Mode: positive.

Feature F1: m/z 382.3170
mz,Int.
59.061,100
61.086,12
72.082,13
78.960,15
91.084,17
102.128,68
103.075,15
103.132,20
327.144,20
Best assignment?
By mass alone: 102.128 C6H16N+, 72.082 C4H10N+, 59.061 C2H7N2+. No formula scored well. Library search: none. Elutes at 3.0 min.

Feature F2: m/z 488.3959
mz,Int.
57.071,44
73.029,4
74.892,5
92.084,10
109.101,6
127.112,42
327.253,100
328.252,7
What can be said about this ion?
The ion is C27H54NO6+. A better scan would help confirm this. Elutes at 3.1 min.

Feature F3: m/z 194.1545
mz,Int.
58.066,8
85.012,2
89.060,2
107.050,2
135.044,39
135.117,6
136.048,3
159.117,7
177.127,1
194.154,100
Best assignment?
Ion C12H20NO+, likely [M+H]+ of C12H19NO; structure open. Elutes at 3.1 min.

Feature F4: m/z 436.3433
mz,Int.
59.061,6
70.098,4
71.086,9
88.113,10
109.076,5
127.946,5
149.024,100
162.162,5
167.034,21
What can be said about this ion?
Ion C26H46NO4+, likely [M+NH4]+ of C26H42O4; structure open. Class: Benzene and substituted derivatives. Confidence 0.91. Elutes at 3.1 min.
Fragment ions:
  167.034: C8H7O4+
  149.024: C8H5O3+
  71.086: C5H11+
Ranked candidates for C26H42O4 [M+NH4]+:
  Dinonyl phthalate, CCCCCCCCCOC(=O)c1ccccc1C(=O)OCCCCCCCCC 0.11
  Octyl decyl phthalate, CCCCCCCCCCOC(=O)c1ccccc1C(=O)OCCCCCCCC 0.05
  1-O-heptyl 2-O-undecyl benzene-1,2-dicarboxylate, CCCCCCCCCCCOC(=O)c1ccccc1C(=O)OCCCCCCC 0.04
  bis(2-ethylheptyl) benzene-1,2-dicarboxylate, CCCCCC(CC)COC(=O)c1ccccc1C(=O)OCC(CC)CCCCC 0.03
  something else 0.77

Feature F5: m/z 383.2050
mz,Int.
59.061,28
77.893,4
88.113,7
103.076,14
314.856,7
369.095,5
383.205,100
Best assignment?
By mass alone: 103.076 C5H11O2+, 88.113 C5H14N+, 59.061 C2H7N2+. No formula scored well. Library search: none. Elutes at 3.1 min.

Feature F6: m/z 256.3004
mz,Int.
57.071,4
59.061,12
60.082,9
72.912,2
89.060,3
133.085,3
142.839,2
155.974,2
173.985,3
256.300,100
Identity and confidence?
Best ion formula, uncertain: C17H38N+. Elutes at 3.1 min.

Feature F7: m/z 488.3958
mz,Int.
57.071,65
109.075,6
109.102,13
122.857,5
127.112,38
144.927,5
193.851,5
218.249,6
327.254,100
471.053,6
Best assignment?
Best ion formula, uncertain: C27H54NO6+. Elutes at 3.2 min.
Fragment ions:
  327.254: C19H35O4+
  127.112: C8H15O+
  109.102: C8H13+
  57.071: C4H9+

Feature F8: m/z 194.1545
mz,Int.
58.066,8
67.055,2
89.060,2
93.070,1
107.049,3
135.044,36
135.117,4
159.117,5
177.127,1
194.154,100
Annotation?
Ion C12H20NO+, likely [M+H]+ of C12H19NO; structure open. Elutes at 3.3 min.

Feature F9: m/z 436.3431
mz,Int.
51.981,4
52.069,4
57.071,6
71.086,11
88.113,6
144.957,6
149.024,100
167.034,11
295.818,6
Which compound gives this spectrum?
Ion C26H46NO4+, likely [M+NH4]+ of C26H42O4; structure open. Class: Benzene and substituted derivatives. Confidence 0.91. Elutes at 3.3 min.
Fragment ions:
  167.034: C8H7O4+
  149.024: C8H5O3+
  71.086: C5H11+
  57.071: C4H9+
Ranked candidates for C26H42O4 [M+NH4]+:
  Dinonyl phthalate, CCCCCCCCCOC(=O)c1ccccc1C(=O)OCCCCCCCCC 0.11
  Octyl decyl phthalate, CCCCCCCCCCOC(=O)c1ccccc1C(=O)OCCCCCCCC 0.05
  1-O-heptyl 2-O-undecyl benzene-1,2-dicarboxylate, CCCCCCCCCCCOC(=O)c1ccccc1C(=O)OCCCCCCC 0.04
  bis(2-ethylheptyl) benzene-1,2-dicarboxylate, CCCCCC(CC)COC(=O)c1ccccc1C(=O)OCC(CC)CCCCC 0.03
  something else 0.77

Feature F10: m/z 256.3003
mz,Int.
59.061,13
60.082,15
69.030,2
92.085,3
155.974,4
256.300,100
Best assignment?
Tentatively Trimethyltetradecylammonium, CCCCCCCCCCCCCC[N+](C)(C)C or a related isomer (C17H38N, [M]+). Elutes at 3.3 min.

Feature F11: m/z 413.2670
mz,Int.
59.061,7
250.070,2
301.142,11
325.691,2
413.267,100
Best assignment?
Tentatively Dioctyl Phthalate, CCCCCCCCOC(=O)c1ccccc1C(=O)OCCCCCCCC or a related isomer (C24H38O4, [M+Na]+). Confidence 0.52. Elutes at 3.4 min.
Fragment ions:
  413.267: C24H38NaO4+ (precursor)
  301.142: C16H22NaO4+
Ranked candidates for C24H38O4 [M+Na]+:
  Dioctyl Phthalate, CCCCCCCCOC(=O)c1ccccc1C(=O)OCCCCCCCC 0.43
  Diisooctyl phthalate, CC(C)CCCCCOC(=O)c1ccccc1C(=O)OCCCCCC(C)C 0.07
  2-octoxycarbonyl-6-octylbenzoic acid, CCCCCCCCOC(=O)c1cccc(CCCCCCCC)c1C(=O)O 0.03
  CCCCCCC(C)OC(=O)c1ccccc1C(=O)OC(C)CCCCCC 0.03
  something else 0.44

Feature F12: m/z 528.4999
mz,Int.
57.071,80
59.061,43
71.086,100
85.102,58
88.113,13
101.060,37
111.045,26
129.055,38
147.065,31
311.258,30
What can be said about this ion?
Ion C32H66NO4+, likely [M+NH4]+ of C32H62O4; structure open. Class: Fatty Acyls. Confidence 0.90. Elutes at 3.4 min.
Fragment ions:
  147.065: C6H11O4+
  129.055: C6H9O3+
  111.045: C6H7O2+
  101.060: C5H9O2+
  85.102: C6H13+
  71.086: C5H11+
  57.071: C4H9+
Ranked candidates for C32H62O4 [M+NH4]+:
  bis(11-methyldodecyl) hexanedioate, CC(C)CCCCCCCCCCOC(=O)CCCCC(=O)OCCCCCCCCCCC(C)C 0.16
  ditridecyl hexanedioate, CCCCCCCCCCCCCOC(=O)CCCCC(=O)OCCCCCCCCCCCCC 0.12
  something else 0.72

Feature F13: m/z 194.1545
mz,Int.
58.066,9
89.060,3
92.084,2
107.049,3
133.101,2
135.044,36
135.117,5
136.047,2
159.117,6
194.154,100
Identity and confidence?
Ion C12H20NO+, likely [M+H]+ of C12H19NO; structure open. Elutes at 3.4 min.

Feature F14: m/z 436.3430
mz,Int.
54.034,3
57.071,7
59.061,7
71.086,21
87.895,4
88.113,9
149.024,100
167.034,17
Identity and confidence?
Ion C26H46NO4+, likely [M+NH4]+ of C26H42O4; structure open. Class: Benzene and substituted derivatives. Confidence 0.92. Elutes at 3.4 min.
Fragment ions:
  167.034: C8H7O4+
  149.024: C8H5O3+
  71.086: C5H11+
  57.071: C4H9+
Ranked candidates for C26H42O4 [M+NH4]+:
  Dinonyl phthalate, CCCCCCCCCOC(=O)c1ccccc1C(=O)OCCCCCCCCC 0.11
  Octyl decyl phthalate, CCCCCCCCCCOC(=O)c1ccccc1C(=O)OCCCCCCCC 0.05
  1-O-heptyl 2-O-undecyl benzene-1,2-dicarboxylate, CCCCCCCCCCCOC(=O)c1ccccc1C(=O)OCCCCCCC 0.04
  bis(2-ethylheptyl) benzene-1,2-dicarboxylate, CCCCCC(CC)COC(=O)c1ccccc1C(=O)OCC(CC)CCCCC 0.03
  something else 0.77

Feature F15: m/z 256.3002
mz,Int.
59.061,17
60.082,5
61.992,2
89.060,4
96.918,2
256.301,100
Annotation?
The ion is C17H38N+. Elutes at 3.5 min.

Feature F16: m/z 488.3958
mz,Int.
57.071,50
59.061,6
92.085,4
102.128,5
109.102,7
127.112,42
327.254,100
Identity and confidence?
Best ion formula, uncertain: C27H54NO6+. Elutes at 3.5 min.
Fragment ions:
  327.254: C19H35O4+
  127.112: C8H15O+
  109.102: C8H13+
  57.071: C4H9+

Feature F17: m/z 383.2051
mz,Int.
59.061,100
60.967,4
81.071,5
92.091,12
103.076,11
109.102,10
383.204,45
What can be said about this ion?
Best ion formula, uncertain: C18H32NaO7+. A better scan would help confirm this. Much of the strong signal is not assigned to this ion. Elutes at 3.7 min.

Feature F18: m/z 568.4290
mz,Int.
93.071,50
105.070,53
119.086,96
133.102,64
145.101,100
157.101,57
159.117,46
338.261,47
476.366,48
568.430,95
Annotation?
By mass alone: 157.101 C12H13+, 145.101 C11H13+, 133.102 C10H13+, 119.086 C9H11+, 105.070 C8H9+, 93.071 C7H9+. Candidate ion formulas, none certain: C36H59NO2P+ (95% of fragment height). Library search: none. Elutes at 3.7 min.

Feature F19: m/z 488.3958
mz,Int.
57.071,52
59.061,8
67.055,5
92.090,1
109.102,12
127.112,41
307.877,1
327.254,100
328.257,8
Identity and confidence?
Best ion formula, uncertain: C27H54NO6+. Elutes at 3.7 min.
Fragment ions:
  327.254: C19H35O4+
  127.112: C8H15O+
  109.102: C8H13+
  67.055: C5H7+
  57.071: C4H9+

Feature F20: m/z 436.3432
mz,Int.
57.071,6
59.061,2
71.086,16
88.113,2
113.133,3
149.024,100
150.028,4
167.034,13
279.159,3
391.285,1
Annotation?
Ion C26H46NO4+, likely [M+NH4]+ of C26H42O4; structure open. Confidence 0.93. Elutes at 3.7 min.
Fragment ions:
  167.034: C8H7O4+
  149.024: C8H5O3+
  71.086: C5H11+
  57.071: C4H9+
Ranked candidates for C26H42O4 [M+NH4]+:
  Dinonyl phthalate, CCCCCCCCCOC(=O)c1ccccc1C(=O)OCCCCCCCCC 0.11
  Octyl decyl phthalate, CCCCCCCCCCOC(=O)c1ccccc1C(=O)OCCCCCCCC 0.05
  1-O-heptyl 2-O-undecyl benzene-1,2-dicarboxylate, CCCCCCCCCCCOC(=O)c1ccccc1C(=O)OCCCCCCC 0.04
  bis(2-ethylheptyl) benzene-1,2-dicarboxylate, CCCCCC(CC)COC(=O)c1ccccc1C(=O)OCC(CC)CCCCC 0.03
  something else 0.77

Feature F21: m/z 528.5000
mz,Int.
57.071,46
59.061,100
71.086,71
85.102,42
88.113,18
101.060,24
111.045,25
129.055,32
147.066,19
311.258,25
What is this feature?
Ion C32H66NO4+, likely [M+NH4]+ of C32H62O4; structure open. Class: Fatty Acyls. Confidence 0.91. Elutes at 3.7 min.
Fragment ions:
  147.066: C6H11O4+
  129.055: C6H9O3+
  111.045: C6H7O2+
  101.060: C5H9O2+
  85.102: C6H13+
  71.086: C5H11+
  57.071: C4H9+
Ranked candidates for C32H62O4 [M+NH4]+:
  bis(11-methyldodecyl) hexanedioate, CC(C)CCCCCCCCCCOC(=O)CCCCC(=O)OCCCCCCCCCCC(C)C 0.16
  ditridecyl hexanedioate, CCCCCCCCCCCCCOC(=O)CCCCC(=O)OCCCCCCCCCCCCC 0.12
  something else 0.72

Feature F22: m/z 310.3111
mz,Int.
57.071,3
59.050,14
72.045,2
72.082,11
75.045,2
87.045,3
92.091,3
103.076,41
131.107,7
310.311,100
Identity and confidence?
The ion is C20H40NO+. A better scan would help confirm this. Elutes at 3.8 min.

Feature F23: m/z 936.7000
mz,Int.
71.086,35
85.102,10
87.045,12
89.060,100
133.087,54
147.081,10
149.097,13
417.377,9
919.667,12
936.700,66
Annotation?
By mass alone: 133.087 C6H13O3+, 89.060 C4H9O2+, 87.045 C4H7O2+, 85.102 C6H13+, 71.086 C5H11+. Often a marker: 133.087 (polyethylene glycol unit), 89.060 (polyethylene glycol unit); isomers are possible. No formula scored well. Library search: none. Elutes at 3.8 min.

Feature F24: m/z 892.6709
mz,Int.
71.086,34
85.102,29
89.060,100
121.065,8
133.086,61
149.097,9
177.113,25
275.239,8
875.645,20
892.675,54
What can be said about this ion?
Ion C48H94NO13+, likely [M+NH4]+ of C48H90O13; structure open. Confidence 0.90. Elutes at 3.9 min.
Fragment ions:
  892.675: C48H94NO13+ (precursor)
  275.239: C19H31O+
  149.097: C10H13O+
  121.065: C8H9O+
  85.102: C6H13+
  71.086: C5H11+

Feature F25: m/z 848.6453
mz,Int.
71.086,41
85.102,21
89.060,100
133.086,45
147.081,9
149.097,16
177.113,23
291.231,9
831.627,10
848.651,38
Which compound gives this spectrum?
Tentatively CCCCCCCCCCCCCCCCCCc1ccc(OCCOCCOCCOCCOCCOCCOCCOCCOCCOCCOCCO)cc1 or a related isomer (C46H86O12, [M+NH4]+). Class: Phenol ethers. Confidence 0.64. Elutes at 3.9 min.
Fragment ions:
  848.651: C46H90NO12+ (precursor)
  831.627: C46H87O12+ (loss of NH3)
  149.097: C10H13O+
  147.081: C10H11O+
  85.102: C6H13+
  71.086: C5H11+
Ranked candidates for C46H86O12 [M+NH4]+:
  CCCCCCCCCCCCCCCCCCc1ccc(OCCOCCOCCOCCOCCOCCOCCOCCOCCOCCOCCO)cc1 0.64
  something else 0.36

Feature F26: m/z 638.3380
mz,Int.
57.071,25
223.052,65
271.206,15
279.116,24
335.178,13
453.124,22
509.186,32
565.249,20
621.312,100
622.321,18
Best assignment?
Tentatively CC(C)(C)c1ccc(OP2OCC3(CO2)COP(=O)(Oc2ccc(C(C)(C)C)cc2C(C)(C)C)OC3)c(C(C)(C)C)c1 (C33H50O7P2, [M+NH4]+). Confidence 0.55. Elutes at 4.0 min.
Fragment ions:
  622.321: C33H52O7P2+•
  621.312: C33H51O7P2+ (loss of NH3)
  565.249: C29H43O7P2+ (loss of C4H11N)
  509.186: C25H35O7P2+
  453.124: C21H27O7P2+
  279.116: C15H20O3P+
  271.206: C19H27O+
  223.052: C11H12O3P+
  57.071: C4H9+
Ranked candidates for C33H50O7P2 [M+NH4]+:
  CC(C)(C)c1ccc(OP2OCC3(CO2)COP(=O)(Oc2ccc(C(C)(C)C)cc2C(C)(C)C)OC3)c(C(C)(C)C)c1 0.55
  something else 0.45

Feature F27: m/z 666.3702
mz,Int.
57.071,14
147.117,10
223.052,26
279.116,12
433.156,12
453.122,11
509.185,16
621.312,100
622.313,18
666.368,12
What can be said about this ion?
By mass alone: 147.117 C11H15+, 57.071 C4H9+. No formula scored well. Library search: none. Elutes at 4.0 min.

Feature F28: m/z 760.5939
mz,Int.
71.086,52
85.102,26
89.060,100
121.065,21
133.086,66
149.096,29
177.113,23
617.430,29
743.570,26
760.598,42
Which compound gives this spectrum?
Ion C42H82NO10+, likely [M+NH4]+ of C42H78O10; structure open. Class: Phenol ethers. Confidence 0.95. Elutes at 4.0 min.
Fragment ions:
  760.598: C42H82NO10+ (precursor)
  743.570: C42H79O10+ (loss of NH3)
  617.430: C33H61O10+
  149.096: C10H13O+
  121.065: C8H9O+
  85.102: C6H13+
  71.086: C5H11+
Ranked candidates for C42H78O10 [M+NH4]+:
  CCCCCCCCCCCCCCCCCCc1ccc(OCCOCCOCCOCCOCCOCCOCCOCCOCCO)cc1 0.12
  CCCCCCCCCc1cccc(CCCCCCCCC)c1OCCOCCOCCOCCOCCOCCOCCOCCOCCO 0.07
  CCCCCCCCCc1ccc(OCCOCCOCCOCCOCCOCCOCCOCCOCCO)c(CCCCCCCCC)c1 0.06
  something else 0.75

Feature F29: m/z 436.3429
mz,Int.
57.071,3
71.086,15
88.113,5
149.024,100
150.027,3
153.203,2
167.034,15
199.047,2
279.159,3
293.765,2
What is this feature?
Ion C26H46NO4+, likely [M+NH4]+ of C26H42O4; structure open. Class: Benzene and substituted derivatives. Confidence 0.92. Elutes at 4.0 min.
Fragment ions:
  167.034: C8H7O4+
  149.024: C8H5O3+
  71.086: C5H11+
Ranked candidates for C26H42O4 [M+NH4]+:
  Dinonyl phthalate, CCCCCCCCCOC(=O)c1ccccc1C(=O)OCCCCCCCCC 0.11
  Octyl decyl phthalate, CCCCCCCCCCOC(=O)c1ccccc1C(=O)OCCCCCCCC 0.05
  1-O-heptyl 2-O-undecyl benzene-1,2-dicarboxylate, CCCCCCCCCCCOC(=O)c1ccccc1C(=O)OCCCCCCC 0.04
  bis(2-ethylheptyl) benzene-1,2-dicarboxylate, CCCCCC(CC)COC(=O)c1ccccc1C(=O)OCC(CC)CCCCC 0.03
  something else 0.77

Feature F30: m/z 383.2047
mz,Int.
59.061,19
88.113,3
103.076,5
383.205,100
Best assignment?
Best ion formula, uncertain: C18H32NaO7+. A better scan would help confirm this. Elutes at 4.1 min.

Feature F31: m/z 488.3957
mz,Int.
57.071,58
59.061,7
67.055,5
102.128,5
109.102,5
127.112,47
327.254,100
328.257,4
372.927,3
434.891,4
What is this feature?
Best ion formula, uncertain: C27H54NO6+. Elutes at 4.1 min.
Fragment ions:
  327.254: C19H35O4+
  127.112: C8H15O+
  109.102: C8H13+
  67.055: C5H7+
  57.071: C4H9+

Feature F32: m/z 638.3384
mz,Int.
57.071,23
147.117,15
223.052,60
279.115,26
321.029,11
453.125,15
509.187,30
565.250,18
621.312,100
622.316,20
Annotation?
Tentatively CC(C)(C)c1ccc(OP2OCC3(CO2)COP(=O)(Oc2ccc(C(C)(C)C)cc2C(C)(C)C)OC3)c(C(C)(C)C)c1 (C33H50O7P2, [M+NH4]+). Confidence 0.55. Elutes at 4.1 min.
Fragment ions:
  621.312: C33H51O7P2+ (loss of NH3)
  565.250: C29H43O7P2+ (loss of C4H11N)
  509.187: C25H35O7P2+
  453.125: C21H27O7P2+
  321.029: C11H15O7P2+
  279.115: C15H20O3P+
  223.052: C11H12O3P+
  147.117: C11H15+
  57.071: C4H9+
Ranked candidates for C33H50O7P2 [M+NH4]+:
  CC(C)(C)c1ccc(OP2OCC3(CO2)COP(=O)(Oc2ccc(C(C)(C)C)cc2C(C)(C)C)OC3)c(C(C)(C)C)c1 0.55
  something else 0.45

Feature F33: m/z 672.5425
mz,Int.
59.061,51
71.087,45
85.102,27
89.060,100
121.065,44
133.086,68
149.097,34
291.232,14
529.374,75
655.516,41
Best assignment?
Tentatively CCCCCCCCCCCCCCCCCCc1ccc(OCCOCCOCCOCCOCCOCCOCCO)cc1 or a related isomer (C38H70O8, [M+NH4]+). Confidence 0.52. Elutes at 4.1 min.
Fragment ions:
  655.516: C38H71O8+ (loss of NH3)
  291.232: C19H31O2+
  149.097: C10H13O+
  121.065: C8H9O+
  85.102: C6H13+
  71.087: C5H11+
Ranked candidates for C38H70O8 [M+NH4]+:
  CCCCCCCCCCCCCCCCCCc1ccc(OCCOCCOCCOCCOCCOCCOCCO)cc1 0.08
  CCCCCCCCCOCCOCCOCCOCCOCCOCCOCCOc1ccc(CCCCCCCCC)cc1 (in silico) 0.03
  something else 0.89

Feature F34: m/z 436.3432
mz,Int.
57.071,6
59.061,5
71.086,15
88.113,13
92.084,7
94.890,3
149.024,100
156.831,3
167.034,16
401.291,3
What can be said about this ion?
Ion C26H46NO4+, likely [M+NH4]+ of C26H42O4; structure open. Class: Benzene and substituted derivatives. Confidence 0.91. Elutes at 4.2 min.
Fragment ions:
  167.034: C8H7O4+
  149.024: C8H5O3+
  71.086: C5H11+
  57.071: C4H9+
Ranked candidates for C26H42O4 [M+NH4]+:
  Dinonyl phthalate, CCCCCCCCCOC(=O)c1ccccc1C(=O)OCCCCCCCCC 0.11
  Octyl decyl phthalate, CCCCCCCCCCOC(=O)c1ccccc1C(=O)OCCCCCCCC 0.05
  1-O-heptyl 2-O-undecyl benzene-1,2-dicarboxylate, CCCCCCCCCCCOC(=O)c1ccccc1C(=O)OCCCCCCC 0.04
  bis(2-ethylheptyl) benzene-1,2-dicarboxylate, CCCCCC(CC)COC(=O)c1ccccc1C(=O)OCC(CC)CCCCC 0.03
  something else 0.77

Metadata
Organism: Homo sapiens
Preparation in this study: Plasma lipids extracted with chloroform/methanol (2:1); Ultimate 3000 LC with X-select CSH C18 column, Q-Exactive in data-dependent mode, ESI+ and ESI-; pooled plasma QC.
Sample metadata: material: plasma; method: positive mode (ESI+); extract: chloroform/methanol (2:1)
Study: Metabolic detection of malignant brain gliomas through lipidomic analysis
Keywords: Malignant brain gliomas, Lipidomics
Accession: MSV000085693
